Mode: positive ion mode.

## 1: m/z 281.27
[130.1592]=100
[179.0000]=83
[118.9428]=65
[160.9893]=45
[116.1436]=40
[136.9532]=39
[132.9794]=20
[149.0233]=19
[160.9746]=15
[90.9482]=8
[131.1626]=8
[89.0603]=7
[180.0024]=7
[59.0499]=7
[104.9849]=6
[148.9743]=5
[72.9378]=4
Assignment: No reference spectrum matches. No formula scored well. By mass alone: 130.1592 C8H20N+, 116.1436 C7H18N+, 59.0499 C3H7O+. It comes off at 65.1 min.

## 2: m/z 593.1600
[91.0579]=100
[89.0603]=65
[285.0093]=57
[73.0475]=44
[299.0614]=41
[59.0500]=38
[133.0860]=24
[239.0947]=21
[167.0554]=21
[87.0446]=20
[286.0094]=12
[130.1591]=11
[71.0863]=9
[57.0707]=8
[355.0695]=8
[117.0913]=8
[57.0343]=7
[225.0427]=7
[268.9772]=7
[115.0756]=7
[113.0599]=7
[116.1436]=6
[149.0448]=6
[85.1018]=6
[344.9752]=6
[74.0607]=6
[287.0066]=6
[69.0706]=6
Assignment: Reads as siloxane background ion. A better scan would help confirm this. It comes off at 65.2 min.

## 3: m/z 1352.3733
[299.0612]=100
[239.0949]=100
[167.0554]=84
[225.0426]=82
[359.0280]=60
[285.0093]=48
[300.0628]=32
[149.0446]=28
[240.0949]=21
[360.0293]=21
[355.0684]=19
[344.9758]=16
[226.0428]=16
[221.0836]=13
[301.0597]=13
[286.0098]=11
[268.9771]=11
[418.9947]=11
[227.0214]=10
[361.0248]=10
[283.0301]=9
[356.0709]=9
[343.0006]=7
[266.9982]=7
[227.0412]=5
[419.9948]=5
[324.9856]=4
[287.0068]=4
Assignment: Reads as siloxane background ion. It comes off at 65.1 min.

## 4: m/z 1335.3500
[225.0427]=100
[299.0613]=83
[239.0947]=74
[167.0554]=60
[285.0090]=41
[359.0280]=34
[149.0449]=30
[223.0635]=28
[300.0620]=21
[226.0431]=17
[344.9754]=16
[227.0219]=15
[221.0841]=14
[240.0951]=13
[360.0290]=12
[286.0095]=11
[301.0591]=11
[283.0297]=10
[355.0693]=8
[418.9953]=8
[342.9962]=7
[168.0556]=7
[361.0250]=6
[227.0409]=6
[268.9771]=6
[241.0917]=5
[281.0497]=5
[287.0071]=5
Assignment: Reads as siloxane background ion. It comes off at 65.0 min.

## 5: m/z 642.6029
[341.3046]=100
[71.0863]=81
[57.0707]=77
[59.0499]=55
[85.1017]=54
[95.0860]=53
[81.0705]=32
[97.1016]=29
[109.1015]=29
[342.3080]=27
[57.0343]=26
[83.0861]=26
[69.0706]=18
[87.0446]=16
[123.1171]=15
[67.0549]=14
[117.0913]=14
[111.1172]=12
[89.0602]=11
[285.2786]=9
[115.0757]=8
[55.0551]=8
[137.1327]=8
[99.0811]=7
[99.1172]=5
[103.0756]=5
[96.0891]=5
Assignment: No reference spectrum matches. No formula scored well. By mass alone: 71.0863 C5H11+, 59.0499 C3H7O+, 57.0707 C4H9+. It comes off at 65.2 min.

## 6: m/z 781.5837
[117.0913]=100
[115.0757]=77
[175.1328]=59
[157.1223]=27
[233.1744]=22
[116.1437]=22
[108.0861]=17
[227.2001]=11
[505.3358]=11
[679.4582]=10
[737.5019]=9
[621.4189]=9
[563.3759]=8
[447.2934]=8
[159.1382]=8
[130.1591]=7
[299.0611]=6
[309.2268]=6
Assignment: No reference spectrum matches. No formula scored well. By mass alone: 117.0913 C6H13O2+, 116.1437 C7H18N+, 115.0757 C6H11O2+. It comes off at 65.0 min.

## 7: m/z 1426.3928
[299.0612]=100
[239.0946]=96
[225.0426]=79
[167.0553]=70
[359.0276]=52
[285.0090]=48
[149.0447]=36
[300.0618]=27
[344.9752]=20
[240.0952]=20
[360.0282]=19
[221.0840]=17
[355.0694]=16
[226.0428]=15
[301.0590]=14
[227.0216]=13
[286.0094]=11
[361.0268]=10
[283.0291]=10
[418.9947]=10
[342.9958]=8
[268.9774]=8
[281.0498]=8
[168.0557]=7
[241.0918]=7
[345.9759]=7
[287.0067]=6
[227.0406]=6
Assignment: Reads as siloxane background ion. It comes off at 65.2 min.

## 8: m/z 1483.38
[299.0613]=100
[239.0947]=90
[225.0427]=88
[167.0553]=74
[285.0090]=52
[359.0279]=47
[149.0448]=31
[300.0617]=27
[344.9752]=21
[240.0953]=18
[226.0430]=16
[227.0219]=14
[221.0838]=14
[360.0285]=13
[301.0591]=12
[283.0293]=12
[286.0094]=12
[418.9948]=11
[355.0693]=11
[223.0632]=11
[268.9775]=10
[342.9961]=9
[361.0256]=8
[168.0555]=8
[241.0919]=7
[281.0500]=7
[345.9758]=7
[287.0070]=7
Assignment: Reads as siloxane background ion. It comes off at 65.2 min.

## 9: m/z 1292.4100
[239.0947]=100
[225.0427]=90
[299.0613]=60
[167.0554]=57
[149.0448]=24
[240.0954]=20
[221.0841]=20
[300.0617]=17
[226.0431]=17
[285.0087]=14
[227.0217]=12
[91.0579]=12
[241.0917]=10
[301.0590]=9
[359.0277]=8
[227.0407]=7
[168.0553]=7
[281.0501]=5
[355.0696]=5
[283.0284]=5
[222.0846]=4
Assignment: Reads as siloxane background ion. It comes off at 65.1 min.

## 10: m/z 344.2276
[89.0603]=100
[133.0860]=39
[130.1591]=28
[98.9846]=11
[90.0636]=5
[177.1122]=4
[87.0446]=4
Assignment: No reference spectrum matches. No formula scored well. By mass alone: 130.1591 C8H20N+, 89.0603 C4H9O2+. Often a marker: 89.0603 (polyethylene glycol unit); isomers are possible. It comes off at 65.0 min.

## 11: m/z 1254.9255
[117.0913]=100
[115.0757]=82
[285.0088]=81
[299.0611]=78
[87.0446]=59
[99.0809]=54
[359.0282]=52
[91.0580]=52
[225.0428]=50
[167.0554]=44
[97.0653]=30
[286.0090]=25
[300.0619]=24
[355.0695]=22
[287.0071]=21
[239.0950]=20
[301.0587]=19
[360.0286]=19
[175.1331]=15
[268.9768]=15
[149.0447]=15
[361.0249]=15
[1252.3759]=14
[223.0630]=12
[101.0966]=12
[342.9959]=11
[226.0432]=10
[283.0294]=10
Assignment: Reads as siloxane background ion. It comes off at 65.1 min.

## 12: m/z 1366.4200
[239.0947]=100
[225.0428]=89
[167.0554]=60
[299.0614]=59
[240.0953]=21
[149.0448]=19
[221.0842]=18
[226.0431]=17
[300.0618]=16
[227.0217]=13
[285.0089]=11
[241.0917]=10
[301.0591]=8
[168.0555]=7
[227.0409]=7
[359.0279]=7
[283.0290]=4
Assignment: Reads as siloxane background ion. It comes off at 65.2 min.

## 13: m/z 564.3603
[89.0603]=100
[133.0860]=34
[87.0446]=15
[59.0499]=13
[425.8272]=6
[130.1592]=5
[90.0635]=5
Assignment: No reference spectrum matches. No formula scored well. By mass alone: 89.0603 C4H9O2+, 87.0446 C4H7O2+, 59.0499 C3H7O+. Often a marker: 89.0603 (polyethylene glycol unit); isomers are possible. It comes off at 65.3 min.

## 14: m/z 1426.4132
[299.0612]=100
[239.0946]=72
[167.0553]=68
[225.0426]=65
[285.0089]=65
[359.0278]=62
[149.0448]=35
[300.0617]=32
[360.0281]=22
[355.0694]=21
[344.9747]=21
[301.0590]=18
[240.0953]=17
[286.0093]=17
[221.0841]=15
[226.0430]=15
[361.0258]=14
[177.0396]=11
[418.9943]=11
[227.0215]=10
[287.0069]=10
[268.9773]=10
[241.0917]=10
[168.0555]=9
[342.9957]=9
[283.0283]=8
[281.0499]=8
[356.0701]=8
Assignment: Reads as siloxane background ion. It comes off at 65.0 min.

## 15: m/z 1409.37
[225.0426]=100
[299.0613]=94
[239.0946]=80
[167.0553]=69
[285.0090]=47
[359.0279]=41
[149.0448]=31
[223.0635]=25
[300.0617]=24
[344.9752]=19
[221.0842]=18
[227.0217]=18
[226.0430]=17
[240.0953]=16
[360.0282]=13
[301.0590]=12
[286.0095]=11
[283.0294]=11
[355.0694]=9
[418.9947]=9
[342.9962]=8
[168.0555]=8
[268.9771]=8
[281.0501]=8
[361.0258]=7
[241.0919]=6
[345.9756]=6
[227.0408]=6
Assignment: Reads as siloxane background ion. It comes off at 65.1 min.

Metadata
Organism: Theonella swinhoei
MS platform: Q Exactive
Study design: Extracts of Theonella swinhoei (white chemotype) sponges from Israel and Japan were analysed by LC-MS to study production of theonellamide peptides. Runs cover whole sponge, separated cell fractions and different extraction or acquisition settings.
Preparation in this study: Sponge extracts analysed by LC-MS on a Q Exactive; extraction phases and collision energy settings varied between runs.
Dataset: Theonella swinhoei (white chemotype)
